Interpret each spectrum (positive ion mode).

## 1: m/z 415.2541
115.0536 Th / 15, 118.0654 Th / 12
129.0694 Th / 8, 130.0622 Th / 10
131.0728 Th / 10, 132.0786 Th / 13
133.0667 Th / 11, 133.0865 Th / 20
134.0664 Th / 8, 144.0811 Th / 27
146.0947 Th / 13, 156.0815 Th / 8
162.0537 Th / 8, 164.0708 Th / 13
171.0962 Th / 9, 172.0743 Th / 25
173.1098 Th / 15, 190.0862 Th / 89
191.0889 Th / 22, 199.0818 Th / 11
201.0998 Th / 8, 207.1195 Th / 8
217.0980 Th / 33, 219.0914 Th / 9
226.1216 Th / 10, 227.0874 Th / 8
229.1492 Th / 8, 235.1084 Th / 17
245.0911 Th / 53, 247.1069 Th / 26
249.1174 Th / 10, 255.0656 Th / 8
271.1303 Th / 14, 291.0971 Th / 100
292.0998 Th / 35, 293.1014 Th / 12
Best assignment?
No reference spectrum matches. Formula: undetermined. Fragments with one fitting formula: 144.0811 C10H10N+, 118.0654 C8H8N+, 115.0536 C9H7+. It comes off at 3.8 min.

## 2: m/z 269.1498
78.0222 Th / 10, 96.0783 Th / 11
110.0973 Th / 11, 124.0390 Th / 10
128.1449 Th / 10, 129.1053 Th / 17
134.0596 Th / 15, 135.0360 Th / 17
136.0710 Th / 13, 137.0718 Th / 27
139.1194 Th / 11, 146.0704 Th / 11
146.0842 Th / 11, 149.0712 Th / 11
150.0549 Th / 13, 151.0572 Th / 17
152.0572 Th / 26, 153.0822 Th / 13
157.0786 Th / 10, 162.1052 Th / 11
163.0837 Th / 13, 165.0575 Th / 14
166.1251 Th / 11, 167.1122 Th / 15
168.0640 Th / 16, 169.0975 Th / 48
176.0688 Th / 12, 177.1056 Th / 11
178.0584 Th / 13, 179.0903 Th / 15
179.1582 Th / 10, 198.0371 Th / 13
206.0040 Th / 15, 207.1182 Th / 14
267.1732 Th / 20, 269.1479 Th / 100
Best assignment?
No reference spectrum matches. Formula: undetermined. Fragments with one fitting formula: 146.0704 C8H8N3+. It comes off at 0.6 min.

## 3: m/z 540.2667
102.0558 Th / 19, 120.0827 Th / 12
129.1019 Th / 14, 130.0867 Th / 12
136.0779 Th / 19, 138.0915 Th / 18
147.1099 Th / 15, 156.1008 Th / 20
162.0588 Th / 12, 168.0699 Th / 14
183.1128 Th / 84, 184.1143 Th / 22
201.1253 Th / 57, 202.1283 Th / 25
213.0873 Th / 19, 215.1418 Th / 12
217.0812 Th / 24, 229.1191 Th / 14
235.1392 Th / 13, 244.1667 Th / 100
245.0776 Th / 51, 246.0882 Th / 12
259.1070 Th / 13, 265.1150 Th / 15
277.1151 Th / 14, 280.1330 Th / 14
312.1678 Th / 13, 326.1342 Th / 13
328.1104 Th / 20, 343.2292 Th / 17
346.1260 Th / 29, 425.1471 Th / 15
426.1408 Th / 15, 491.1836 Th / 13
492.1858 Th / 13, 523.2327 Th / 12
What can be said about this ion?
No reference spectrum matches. Formula: undetermined. Fragments with one fitting formula: 138.0915 C8H12NO+, 130.0867 C6H12NO2+. It comes off at 3.2 min.

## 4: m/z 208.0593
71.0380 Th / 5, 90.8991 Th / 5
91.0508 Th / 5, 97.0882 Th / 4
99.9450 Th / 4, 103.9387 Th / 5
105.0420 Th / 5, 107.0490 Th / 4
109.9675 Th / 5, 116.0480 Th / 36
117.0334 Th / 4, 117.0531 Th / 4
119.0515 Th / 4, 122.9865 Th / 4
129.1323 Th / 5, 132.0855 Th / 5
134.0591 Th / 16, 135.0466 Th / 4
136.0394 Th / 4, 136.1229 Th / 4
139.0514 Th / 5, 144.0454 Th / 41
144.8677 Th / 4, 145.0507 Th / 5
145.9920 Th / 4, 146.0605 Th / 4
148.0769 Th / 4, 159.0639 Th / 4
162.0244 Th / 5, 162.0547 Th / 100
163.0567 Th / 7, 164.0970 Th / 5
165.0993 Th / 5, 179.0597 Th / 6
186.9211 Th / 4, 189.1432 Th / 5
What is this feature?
Ion formula probably C10H10NO4+. A better scan would help confirm this. Estimated probability 0.90. It comes off at 2.3 min.

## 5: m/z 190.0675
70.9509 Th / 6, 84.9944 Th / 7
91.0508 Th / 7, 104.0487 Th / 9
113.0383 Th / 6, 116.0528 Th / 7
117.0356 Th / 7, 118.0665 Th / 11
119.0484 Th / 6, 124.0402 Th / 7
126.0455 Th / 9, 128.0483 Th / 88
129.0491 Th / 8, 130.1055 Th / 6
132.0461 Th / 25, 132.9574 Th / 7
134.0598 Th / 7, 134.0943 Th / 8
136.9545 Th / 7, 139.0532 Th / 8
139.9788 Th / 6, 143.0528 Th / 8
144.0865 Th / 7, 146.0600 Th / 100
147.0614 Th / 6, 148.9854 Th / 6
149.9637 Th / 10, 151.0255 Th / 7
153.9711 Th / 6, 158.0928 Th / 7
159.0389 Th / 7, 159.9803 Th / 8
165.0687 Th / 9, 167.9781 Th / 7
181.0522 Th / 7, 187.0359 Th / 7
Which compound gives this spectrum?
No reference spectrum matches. Formula: undetermined. Fragments with one fitting formula: 128.0483 C9H6N+, 113.0383 C9H5+, 104.0487 C7H6N+. It comes off at 3.0 min.

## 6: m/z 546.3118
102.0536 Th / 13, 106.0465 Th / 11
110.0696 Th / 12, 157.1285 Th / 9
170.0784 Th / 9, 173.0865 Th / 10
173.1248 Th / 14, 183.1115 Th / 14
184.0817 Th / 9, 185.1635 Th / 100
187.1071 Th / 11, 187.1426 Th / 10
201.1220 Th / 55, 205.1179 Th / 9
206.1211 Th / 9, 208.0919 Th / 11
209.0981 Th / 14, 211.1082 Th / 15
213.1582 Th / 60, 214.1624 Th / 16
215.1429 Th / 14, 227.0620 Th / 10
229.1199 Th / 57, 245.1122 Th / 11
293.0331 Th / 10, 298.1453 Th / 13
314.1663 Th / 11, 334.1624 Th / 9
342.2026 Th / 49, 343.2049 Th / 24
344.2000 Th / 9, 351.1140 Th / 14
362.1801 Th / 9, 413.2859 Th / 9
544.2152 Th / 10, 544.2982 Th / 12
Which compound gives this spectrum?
Main product ions: 213.1582 C11H21N2O2+, 211.1082 C10H15N2O3+, 201.1220 C9H17N2O3+, 185.1635 C10H21N2O+. Ion formula probably C24H44N5O9+. Estimated probability 0.55. It comes off at 2.8 min.

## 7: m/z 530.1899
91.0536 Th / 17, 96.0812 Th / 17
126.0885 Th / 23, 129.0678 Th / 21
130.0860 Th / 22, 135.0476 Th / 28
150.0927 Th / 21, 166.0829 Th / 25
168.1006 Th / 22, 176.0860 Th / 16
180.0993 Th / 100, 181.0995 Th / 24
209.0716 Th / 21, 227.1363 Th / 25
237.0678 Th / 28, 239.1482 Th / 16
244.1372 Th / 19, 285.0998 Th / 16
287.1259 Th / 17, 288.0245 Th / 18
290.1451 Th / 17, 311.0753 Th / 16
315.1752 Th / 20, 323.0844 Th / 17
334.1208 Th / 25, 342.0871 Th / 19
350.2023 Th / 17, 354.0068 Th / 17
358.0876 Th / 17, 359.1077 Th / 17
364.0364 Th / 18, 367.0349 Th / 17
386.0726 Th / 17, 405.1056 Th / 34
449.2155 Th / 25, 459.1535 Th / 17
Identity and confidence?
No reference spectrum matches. Formula: undetermined. Fragments with one fitting formula: 96.0812 C6H10N+, 91.0536 C7H7+. It comes off at 5.7 min.

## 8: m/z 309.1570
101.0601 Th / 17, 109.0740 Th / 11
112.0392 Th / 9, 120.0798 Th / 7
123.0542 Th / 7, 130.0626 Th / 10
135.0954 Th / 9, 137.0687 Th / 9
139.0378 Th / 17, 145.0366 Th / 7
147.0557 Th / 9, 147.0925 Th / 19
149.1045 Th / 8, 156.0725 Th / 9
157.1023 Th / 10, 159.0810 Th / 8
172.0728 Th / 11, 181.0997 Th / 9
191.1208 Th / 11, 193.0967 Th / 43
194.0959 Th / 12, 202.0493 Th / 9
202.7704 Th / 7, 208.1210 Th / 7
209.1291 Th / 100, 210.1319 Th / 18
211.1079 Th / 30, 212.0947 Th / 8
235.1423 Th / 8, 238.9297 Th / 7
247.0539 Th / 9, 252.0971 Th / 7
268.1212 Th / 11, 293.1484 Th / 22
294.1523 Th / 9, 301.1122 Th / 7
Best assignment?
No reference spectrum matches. Formula: undetermined. Fragments with one fitting formula: 120.0798 C8H10N+, 112.0392 C5H6NO2+, 101.0601 C5H9O2+. It comes off at 3.1 min.

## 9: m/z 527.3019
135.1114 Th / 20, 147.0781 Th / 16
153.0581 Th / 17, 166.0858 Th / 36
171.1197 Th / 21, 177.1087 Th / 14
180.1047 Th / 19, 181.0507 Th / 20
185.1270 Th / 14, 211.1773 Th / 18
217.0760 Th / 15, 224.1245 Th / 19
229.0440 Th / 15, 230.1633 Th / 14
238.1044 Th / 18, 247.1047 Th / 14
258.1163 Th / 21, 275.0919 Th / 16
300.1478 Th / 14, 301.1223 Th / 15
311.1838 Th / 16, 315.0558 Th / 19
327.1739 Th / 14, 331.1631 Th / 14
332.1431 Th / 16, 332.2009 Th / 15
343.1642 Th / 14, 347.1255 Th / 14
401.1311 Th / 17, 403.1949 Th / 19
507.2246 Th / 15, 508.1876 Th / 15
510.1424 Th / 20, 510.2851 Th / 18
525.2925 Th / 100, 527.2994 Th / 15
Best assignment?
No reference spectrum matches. Formula: undetermined. Fragments with one fitting formula: 135.1114 C5H15N2O2+. It comes off at 5.1 min.

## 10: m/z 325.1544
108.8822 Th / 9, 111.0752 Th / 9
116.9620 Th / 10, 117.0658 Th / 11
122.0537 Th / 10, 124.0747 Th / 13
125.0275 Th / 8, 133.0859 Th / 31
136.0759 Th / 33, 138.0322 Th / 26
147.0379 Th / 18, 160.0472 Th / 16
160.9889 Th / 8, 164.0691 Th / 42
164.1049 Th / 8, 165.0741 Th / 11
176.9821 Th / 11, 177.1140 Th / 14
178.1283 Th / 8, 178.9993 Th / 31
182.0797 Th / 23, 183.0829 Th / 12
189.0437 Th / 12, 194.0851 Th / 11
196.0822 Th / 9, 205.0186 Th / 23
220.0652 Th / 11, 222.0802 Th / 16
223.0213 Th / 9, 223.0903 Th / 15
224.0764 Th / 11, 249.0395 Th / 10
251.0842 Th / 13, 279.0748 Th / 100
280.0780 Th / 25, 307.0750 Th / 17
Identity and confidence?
Fragment formulas: 182.0797 C9H12NO3+, 164.0691 C9H10NO2+, 136.0759 C8H10NO+, 124.0747 C7H10NO+. Ion formula probably C19H21N2O3+. Much of the strong signal is not assigned to this ion. It comes off at 4.2 min.

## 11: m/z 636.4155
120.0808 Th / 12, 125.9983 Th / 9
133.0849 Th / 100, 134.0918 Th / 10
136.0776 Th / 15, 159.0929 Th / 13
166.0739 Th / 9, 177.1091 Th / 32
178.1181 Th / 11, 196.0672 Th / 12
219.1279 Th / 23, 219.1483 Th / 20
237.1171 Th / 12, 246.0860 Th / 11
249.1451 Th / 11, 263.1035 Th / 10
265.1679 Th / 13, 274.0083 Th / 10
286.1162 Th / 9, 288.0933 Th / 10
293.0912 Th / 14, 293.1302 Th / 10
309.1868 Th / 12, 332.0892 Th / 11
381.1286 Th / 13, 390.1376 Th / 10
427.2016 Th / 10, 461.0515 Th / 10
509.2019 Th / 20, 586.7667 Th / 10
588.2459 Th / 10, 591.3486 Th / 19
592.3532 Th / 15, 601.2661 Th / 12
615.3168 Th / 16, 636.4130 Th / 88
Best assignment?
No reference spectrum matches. Formula: undetermined. Fragments with one fitting formula: 120.0808 C8H10N+. It comes off at 4.2 min.

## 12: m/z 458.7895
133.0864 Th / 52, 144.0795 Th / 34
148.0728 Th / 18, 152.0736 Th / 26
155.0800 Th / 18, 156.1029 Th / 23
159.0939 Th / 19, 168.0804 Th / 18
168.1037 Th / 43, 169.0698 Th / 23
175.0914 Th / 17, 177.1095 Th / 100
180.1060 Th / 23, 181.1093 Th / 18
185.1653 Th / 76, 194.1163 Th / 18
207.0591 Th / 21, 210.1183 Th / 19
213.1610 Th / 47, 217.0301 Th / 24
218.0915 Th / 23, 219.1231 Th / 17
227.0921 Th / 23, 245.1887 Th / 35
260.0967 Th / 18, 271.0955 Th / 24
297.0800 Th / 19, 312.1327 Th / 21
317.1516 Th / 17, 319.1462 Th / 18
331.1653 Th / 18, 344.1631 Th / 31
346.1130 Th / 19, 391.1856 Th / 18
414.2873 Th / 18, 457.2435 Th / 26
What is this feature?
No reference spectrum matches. Formula: undetermined. Fragments with one fitting formula: 144.0795 C10H10N+, 133.0864 C6H13O3+. It comes off at 4.8 min.

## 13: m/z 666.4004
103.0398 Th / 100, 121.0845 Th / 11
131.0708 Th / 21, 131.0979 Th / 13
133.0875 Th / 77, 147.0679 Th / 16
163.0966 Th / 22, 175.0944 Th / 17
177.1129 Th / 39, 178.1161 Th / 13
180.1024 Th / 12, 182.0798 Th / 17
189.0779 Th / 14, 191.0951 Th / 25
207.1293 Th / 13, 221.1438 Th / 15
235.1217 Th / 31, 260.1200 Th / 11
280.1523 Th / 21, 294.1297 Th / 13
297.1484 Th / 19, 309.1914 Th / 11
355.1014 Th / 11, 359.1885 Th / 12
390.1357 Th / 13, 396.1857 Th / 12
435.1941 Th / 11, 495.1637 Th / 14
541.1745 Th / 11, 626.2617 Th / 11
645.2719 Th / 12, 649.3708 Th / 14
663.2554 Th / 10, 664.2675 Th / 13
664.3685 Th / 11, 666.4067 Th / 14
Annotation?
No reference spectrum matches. Formula: undetermined. Neutral losses: NH3 to 649.3708. Fragments with one fitting formula: 131.0708 C6H11O3+, 121.0845 C5H13O3+. It comes off at 4.3 min.

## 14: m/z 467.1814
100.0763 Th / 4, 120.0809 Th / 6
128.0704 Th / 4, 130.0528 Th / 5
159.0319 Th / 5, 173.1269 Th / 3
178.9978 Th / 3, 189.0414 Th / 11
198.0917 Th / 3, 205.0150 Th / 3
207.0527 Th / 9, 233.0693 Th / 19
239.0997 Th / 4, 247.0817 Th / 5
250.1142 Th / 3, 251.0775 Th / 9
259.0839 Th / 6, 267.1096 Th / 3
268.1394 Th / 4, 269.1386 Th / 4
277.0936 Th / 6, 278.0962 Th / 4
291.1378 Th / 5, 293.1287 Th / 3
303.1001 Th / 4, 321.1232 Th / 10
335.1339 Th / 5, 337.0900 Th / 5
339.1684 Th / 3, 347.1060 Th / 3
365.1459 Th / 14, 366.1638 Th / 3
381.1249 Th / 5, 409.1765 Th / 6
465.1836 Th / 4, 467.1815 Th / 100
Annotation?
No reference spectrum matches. Formula: undetermined. Neutral losses: C6H10O4 to 321.1232. Fragments with one fitting formula: 128.0704 C6H10NO2+, 120.0809 C8H10N+, 100.0763 C5H10NO+. It comes off at 3.5 min.

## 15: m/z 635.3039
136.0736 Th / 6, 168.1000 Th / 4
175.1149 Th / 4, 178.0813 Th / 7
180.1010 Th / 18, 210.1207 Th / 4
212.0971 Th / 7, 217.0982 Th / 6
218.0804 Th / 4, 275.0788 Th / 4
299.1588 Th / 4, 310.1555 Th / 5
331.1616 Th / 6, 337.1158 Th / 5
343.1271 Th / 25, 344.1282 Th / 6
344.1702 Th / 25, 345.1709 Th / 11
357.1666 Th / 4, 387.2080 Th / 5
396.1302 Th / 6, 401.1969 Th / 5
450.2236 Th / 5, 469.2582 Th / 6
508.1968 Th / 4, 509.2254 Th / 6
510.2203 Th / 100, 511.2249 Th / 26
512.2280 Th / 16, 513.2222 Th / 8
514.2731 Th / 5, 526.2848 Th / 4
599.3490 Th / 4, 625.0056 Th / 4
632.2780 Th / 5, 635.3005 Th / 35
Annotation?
Ion formula probably C34H43N4O8+. The call may need more than this one scan. Estimated probability 0.57. It comes off at 5.3 min.

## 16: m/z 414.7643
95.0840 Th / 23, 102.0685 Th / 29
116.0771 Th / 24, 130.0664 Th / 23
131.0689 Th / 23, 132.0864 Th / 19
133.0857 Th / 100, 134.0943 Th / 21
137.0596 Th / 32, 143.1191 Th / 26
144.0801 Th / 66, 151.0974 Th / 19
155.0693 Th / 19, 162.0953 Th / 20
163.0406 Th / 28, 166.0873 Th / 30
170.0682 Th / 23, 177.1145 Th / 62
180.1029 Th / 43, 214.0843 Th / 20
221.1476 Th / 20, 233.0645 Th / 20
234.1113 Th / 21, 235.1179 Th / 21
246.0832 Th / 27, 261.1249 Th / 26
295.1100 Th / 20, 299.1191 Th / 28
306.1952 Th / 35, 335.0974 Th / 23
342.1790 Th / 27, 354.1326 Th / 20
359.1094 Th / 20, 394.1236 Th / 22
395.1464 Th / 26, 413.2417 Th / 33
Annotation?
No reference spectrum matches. Formula: undetermined. Fragments with one fitting formula: 144.0801 C10H10N+, 133.0857 C6H13O3+. It comes off at 4.7 min.

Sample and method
Sample origin: Homo sapiens
Mass spectrometer: maXis
Study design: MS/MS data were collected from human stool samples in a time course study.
Method: maXis instrument, MS/MS
Material: stool
Title: Human Stool Study from Human Stool
Keywords: Human, Time Course, Stool
